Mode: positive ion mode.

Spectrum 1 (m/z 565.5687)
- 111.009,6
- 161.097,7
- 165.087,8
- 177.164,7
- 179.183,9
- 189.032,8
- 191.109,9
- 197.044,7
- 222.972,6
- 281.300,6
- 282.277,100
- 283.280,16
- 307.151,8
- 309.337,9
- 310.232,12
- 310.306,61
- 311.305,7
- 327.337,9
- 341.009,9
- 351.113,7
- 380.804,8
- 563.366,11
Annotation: Ion formula C36H73N2O2+; adduct and structure open. A better scan would help confirm this. Some main peaks are unassigned, so the spectrum may be mixed. RT 9.4 min.

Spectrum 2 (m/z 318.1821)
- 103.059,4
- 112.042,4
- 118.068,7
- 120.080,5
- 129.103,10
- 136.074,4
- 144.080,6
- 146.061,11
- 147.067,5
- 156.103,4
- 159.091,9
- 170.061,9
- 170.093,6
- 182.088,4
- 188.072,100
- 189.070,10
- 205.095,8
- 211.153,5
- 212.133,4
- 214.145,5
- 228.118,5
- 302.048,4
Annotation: Ion formula probably C17H24N3O3+. Likely class: Carboxylic acids and derivatives. Estimated probability 0.59. RT 2.8 min.
Fragment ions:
  m/z 214.145 C11H20NO3+
  m/z 189.070 C15H9+
  m/z 188.072 C11H10NO2+
  m/z 170.093 C7H12N3O2+
  m/z 170.061 C11H8NO+
  m/z 159.091 C10H11N2+
  m/z 146.061 C9H8NO+
  m/z 144.080 C10H10N+
  m/z 129.103 C6H13N2O+
  m/z 120.080 C8H10N+

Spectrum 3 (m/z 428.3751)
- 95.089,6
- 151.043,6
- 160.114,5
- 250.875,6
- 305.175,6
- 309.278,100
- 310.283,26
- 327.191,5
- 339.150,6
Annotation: Tentative formulas, best first: C25H50NO4+ (39% of fragment height). RT 6.5 min.

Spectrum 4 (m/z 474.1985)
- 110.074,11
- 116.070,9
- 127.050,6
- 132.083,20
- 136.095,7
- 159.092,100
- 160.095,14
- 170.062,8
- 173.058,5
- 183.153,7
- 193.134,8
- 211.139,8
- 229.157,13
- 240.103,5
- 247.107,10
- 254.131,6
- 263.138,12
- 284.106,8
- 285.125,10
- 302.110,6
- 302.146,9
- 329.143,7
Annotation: Small ions: 116.070 C5H10NO2+. RT 2.9 min.

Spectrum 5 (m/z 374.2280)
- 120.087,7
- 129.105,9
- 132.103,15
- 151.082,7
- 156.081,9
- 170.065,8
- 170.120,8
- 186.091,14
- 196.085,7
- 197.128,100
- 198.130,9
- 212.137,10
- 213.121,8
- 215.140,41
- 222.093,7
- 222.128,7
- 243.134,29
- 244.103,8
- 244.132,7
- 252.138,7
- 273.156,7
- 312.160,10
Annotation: Ion formula probably C17H32N3O6+. Estimated probability 0.54. RT 2.9 min.
Ranked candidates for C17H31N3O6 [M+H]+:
  7% Leu-Glu-Leu, CC(C)CC(N)C(=O)NC(CCC(=O)O)C(=O)NC(CC(C)C)C(=O)O
  6% Glu-Ile-Leu, CCC(C)C(NC(=O)C(N)CCC(=O)O)C(=O)NC(CC(C)C)C(=O)O
  4% Glu-Leu-Ile, CCC(C)C(NC(=O)C(CC(C)C)NC(=O)C(N)CCC(=O)O)C(=O)O
  4% CCC(C)C(CC(=O)C(N)C(N)C(=O)NC(C(=O)O)C(C)CC)C(=O)O
  79% other
Fragment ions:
  m/z 244.132 C15H18NO2+
  m/z 243.134 C11H19N2O4+
  m/z 215.140 C10H19N2O3+
  m/z 197.128 C10H17N2O2+
  m/z 186.091 C12H12NO+
  m/z 170.065 C4H12NO6+
  m/z 156.081 C11H10N+
  m/z 132.103 C6H14NO2+

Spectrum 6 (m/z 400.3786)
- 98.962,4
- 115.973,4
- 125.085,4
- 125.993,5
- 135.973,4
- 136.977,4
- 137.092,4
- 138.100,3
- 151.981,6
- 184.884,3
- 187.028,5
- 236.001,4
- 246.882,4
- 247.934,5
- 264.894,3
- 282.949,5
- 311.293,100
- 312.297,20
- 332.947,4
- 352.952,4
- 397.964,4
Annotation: Ion formula probably C24H50NO3+. Estimated probability 0.55. RT 7.1 min.
Fragment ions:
  m/z 311.293 C20H39O2+

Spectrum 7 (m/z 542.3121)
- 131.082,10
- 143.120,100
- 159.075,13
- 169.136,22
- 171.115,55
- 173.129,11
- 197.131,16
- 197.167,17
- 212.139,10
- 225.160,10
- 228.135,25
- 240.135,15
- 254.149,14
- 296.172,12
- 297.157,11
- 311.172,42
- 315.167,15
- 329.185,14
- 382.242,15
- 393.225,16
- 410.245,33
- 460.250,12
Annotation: Small ions: 143.120 C7H15N2O+. RT 3.0 min.

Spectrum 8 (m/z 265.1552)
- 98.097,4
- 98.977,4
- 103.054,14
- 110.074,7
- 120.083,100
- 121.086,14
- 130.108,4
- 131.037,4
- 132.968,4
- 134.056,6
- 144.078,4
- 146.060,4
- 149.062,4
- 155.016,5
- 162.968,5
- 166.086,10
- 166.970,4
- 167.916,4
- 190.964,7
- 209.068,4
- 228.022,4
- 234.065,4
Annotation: Likely formula C14H20N2O3 ([M+H]+, ion C14H21N2O3+). Some main peaks are unassigned, so the spectrum may be mixed. RT 2.1 min.

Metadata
Mass spectrometer: maXis
Run type: blank
Dataset: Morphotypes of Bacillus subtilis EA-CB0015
